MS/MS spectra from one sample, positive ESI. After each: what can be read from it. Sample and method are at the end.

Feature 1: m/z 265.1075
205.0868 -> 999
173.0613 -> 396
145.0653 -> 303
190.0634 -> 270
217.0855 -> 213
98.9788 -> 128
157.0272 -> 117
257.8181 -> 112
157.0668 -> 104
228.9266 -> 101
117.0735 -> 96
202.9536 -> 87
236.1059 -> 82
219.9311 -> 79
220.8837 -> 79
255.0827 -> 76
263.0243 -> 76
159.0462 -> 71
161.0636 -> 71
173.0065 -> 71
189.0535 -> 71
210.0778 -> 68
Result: Ion formula C14H17O5+; adduct and structure open. RT = 3.5 min

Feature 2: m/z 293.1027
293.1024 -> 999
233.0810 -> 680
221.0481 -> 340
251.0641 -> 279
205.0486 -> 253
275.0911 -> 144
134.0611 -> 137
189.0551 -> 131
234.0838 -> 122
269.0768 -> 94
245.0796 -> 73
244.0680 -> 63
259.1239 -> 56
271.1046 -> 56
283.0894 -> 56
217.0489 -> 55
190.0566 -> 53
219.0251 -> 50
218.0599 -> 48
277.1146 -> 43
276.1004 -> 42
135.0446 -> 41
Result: Ion C15H17O6+, likely [M+H]+ of C15H16O6; structure open. A better scan would help confirm this. Confidence 0.85. RT = 3.3 min.
Peak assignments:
- 293.1024 precursor
- 275.0911 C15H15O5+
- 233.0810 C13H13O4+
- 217.0489 C12H9O4+
- 205.0486 C11H9O4+
- 189.0551 C11H9O3+
- 135.0446 C8H7O2+

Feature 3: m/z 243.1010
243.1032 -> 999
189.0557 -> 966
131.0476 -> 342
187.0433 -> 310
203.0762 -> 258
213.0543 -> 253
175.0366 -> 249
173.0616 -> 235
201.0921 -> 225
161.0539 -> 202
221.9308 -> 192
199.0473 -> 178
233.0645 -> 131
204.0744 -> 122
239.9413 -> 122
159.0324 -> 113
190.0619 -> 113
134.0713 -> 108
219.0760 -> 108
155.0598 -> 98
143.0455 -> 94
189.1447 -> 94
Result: Small ions: 134.0713 C7H8N3+. RT = 3.4 min

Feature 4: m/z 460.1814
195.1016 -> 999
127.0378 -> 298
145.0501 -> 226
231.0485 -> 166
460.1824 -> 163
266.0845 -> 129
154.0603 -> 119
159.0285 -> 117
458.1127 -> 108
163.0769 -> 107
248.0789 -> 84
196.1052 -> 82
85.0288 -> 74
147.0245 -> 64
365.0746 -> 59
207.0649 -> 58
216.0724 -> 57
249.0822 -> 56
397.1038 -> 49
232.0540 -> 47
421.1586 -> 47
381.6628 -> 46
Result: Best ion formula, uncertain: C20H30NO11+. This ion alone may not settle the call. Confidence 0.75. RT = 3.3 min.
Peak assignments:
- 460.1824 precursor
- 207.0649 C11H11O4+
- 195.1016 C11H15O3+
- 159.0285 C6H7O5+
- 145.0501 C6H9O4+
- 85.0288 C4H5O2+

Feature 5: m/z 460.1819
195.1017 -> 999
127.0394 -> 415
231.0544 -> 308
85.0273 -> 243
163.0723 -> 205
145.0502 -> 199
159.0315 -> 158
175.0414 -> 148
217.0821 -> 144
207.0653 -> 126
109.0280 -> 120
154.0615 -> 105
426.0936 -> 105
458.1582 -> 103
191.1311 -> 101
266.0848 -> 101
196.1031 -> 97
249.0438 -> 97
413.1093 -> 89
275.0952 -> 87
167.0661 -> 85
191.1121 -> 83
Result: Ion C20H30NO11+, likely [M+NH4]+ of C20H26O11; structure open. Confidence 0.74. RT = 3.3 min.
Candidates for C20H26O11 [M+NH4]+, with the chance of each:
- C=CC1C(OC2OC(COC(C)=O)C(O)C(O)C2OC(C)=O)OC=C2C(=O)OCCC21: 0.11
- none of these: 0.89
Peak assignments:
- 207.0653 C11H11O4+
- 195.1017 C11H15O3+
- 191.1311 C12H17NO+•
- 159.0315 C9H5NO2+•
- 154.0615 C8H10O3+•
- 145.0502 C6H9O4+
- 127.0394 C6H7O3+
- 109.0280 C6H5O2+

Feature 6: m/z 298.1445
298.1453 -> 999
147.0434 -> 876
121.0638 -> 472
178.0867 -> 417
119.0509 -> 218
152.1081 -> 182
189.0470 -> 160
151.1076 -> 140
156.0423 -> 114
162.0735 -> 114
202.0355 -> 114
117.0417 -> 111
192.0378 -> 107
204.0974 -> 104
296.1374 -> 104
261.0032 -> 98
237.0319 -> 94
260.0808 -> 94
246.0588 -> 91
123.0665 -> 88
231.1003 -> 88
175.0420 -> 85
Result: Ion formula C18H20NO3+; adduct and structure open. RT = 3.5 min

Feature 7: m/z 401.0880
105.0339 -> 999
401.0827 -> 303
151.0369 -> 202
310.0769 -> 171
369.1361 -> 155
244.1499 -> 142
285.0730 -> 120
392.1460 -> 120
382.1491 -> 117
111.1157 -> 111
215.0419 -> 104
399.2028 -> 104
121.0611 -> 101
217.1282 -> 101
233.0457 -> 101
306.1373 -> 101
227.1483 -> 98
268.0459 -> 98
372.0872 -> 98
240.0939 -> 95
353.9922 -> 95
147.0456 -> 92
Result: Best ion formula, uncertain: C20H17O9+. This ion alone may not settle the call. RT = 3.5 min

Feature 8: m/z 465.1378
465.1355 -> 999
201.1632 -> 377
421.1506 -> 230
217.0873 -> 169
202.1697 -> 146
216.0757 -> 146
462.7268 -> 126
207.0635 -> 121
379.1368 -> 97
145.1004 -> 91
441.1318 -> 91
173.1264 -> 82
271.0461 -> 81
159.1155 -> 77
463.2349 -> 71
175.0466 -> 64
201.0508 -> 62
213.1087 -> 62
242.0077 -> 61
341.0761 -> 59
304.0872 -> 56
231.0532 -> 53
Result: Best ion formula, uncertain: C20H26NaO11+. RT = 3.3 min

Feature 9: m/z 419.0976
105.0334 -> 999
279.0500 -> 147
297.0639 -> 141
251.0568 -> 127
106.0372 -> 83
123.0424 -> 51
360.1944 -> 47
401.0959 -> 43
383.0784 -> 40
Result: Best ion formula, uncertain: C20H19O10+. Confidence 0.81. RT = 3.5 min.
Peak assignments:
- 279.0500 C13H11O7+
- 105.0334 C7H5O+

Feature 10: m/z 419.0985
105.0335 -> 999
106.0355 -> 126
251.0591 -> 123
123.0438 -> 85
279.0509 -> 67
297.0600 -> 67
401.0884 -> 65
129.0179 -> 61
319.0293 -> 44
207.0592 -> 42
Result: Best ion formula, uncertain: C20H19O10+. Confidence 0.84. RT = 3.4 min.
Peak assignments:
- 297.0600 C13H13O8+
- 279.0509 C13H11O7+
- 129.0179 C5H5O4+
- 123.0438 C7H7O2+
- 105.0335 C7H5O+

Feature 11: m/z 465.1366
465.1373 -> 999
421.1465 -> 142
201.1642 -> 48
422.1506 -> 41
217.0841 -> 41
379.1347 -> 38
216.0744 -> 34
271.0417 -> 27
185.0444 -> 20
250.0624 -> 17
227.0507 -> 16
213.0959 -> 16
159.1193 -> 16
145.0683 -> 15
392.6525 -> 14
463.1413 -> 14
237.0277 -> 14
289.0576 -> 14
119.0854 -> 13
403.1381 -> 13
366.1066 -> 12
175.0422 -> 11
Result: Best ion formula, uncertain: C20H26NaO11+. A better scan would help confirm this. Confidence 0.88. RT = 3.3 min.
Peak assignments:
- 465.1373 precursor
- 421.1465 C19H26NaO9+
- 379.1347 C17H24NaO8+
- 271.0417 C9H12NaO8+
- 250.0624 C16H10O3+•
- 217.0841 C11H14NaO3+
- 213.0959 C7H17O7+
- 201.1642 C15H21+
- 185.0444 C8H9O5+
- 119.0854 C9H11+

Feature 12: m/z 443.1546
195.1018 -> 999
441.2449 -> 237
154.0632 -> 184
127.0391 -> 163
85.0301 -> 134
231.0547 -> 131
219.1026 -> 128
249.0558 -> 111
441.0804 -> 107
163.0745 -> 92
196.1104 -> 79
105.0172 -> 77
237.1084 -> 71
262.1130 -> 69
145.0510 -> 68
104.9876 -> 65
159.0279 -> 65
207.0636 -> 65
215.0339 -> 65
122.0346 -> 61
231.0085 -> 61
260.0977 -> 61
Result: Best ion formula, uncertain: C20H27O11+. Confidence 0.58. RT = 3.3 min.
Peak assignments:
- 215.0339 C12H7O4+
- 195.1018 C11H15O3+
- 163.0745 C10H11O2+
- 159.0279 C6H7O5+
- 154.0632 C8H10O3+•
- 127.0391 C6H7O3+

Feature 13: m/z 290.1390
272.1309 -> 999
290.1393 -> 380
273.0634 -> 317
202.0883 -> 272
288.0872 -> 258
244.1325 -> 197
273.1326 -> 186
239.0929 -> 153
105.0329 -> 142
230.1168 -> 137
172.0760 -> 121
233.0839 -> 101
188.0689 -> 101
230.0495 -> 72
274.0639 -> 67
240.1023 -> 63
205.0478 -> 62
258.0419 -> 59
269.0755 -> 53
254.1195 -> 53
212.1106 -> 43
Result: Ion formula C16H20NO4+; adduct and structure open. A better scan would help confirm this. RT = 3.6 min

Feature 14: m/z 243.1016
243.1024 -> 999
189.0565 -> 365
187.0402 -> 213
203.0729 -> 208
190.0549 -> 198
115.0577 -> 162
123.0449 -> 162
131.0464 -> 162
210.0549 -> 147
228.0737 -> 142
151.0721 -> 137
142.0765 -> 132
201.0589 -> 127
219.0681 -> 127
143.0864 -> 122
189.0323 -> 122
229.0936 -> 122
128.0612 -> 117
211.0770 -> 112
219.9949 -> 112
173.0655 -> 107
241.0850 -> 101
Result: Ion formula C15H15O3+; adduct and structure open. RT = 3.4 min

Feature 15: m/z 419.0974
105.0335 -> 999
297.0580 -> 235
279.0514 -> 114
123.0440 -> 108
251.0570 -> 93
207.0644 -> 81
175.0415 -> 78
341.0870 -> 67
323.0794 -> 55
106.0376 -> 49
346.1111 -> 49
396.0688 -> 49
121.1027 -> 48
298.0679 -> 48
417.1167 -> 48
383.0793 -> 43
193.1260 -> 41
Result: Ion formula C20H19O10+; adduct and structure open. Class: Organooxygen compounds. A better scan would help confirm this. Confidence 0.97. RT = 3.3 min.
Peak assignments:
- 207.0644 C11H11O4+
- 123.0440 C7H7O2+
- 105.0335 C7H5O+

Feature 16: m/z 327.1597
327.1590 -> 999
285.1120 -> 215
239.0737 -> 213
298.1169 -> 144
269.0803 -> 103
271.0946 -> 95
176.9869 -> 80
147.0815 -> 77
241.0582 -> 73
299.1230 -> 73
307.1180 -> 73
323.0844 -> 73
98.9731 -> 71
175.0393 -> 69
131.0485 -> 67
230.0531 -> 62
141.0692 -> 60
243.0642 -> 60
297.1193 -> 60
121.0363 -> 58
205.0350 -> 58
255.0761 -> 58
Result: Ion C20H23O4+, likely [M+H]+ of C20H22O4; structure open. RT = 3.4 min

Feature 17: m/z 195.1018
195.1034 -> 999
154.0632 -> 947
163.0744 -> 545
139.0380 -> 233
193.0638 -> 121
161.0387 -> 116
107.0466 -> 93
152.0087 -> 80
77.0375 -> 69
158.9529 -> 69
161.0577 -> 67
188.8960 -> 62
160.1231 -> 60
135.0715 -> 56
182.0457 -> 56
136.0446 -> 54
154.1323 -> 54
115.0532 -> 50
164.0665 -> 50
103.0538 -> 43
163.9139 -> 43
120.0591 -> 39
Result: Mass differences fit CH4O to 163.0744, C4H8 to 139.0380. RT = 3.3 min

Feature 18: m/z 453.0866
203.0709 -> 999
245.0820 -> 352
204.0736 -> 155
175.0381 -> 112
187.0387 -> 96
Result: Ranked ion formulas (unconfirmed): C21H17N4O6S+ 0.17. RT = 3.5 min

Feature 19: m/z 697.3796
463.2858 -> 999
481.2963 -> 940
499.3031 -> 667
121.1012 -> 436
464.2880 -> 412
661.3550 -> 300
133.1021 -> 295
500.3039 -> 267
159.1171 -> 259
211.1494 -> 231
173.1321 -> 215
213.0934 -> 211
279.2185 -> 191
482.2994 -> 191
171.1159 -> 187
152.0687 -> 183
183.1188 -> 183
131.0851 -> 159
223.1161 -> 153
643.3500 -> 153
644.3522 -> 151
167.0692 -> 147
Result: Best ion formula, uncertain: C36H57O13+. A better scan would help confirm this. RT = 3.5 min

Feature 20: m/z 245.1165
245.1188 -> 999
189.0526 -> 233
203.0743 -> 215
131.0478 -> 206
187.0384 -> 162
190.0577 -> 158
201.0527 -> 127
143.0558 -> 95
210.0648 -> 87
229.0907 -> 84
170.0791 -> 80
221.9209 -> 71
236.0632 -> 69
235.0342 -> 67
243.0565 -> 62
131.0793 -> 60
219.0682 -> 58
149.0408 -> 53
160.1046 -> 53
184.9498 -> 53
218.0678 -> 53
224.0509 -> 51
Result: Mass differences fit C4H8 to 189.0526. RT = 3.3 min

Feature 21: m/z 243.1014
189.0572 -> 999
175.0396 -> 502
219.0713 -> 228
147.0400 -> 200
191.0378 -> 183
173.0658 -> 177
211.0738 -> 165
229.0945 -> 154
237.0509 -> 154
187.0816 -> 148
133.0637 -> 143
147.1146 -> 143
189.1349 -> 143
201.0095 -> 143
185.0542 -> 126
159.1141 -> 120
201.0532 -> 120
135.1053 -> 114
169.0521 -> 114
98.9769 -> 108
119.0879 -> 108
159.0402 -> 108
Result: Mass differences fit CH4O to 211.0738, C3H6 to 201.0532. RT = 3.4 min

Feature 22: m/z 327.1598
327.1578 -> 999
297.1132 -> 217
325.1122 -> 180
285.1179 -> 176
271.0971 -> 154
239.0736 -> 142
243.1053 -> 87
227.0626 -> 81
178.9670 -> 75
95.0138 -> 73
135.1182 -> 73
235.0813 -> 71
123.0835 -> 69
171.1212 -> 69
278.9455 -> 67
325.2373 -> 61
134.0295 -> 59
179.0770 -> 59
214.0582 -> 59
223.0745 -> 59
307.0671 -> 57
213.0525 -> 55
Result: Ion formula C20H23O4+; adduct and structure open. RT = 3.4 min

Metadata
Source: Citrus sinensis
Instrument: maXis 4G
Preparation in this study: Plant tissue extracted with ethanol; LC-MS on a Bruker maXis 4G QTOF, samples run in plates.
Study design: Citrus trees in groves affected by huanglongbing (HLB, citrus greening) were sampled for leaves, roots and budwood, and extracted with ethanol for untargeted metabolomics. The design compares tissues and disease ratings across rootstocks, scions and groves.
Health: Survivor
Material: Roots
Genotype: rootstock: Sour Orange
Strain: Parson Brown
Hlb disease rating: 2
Study: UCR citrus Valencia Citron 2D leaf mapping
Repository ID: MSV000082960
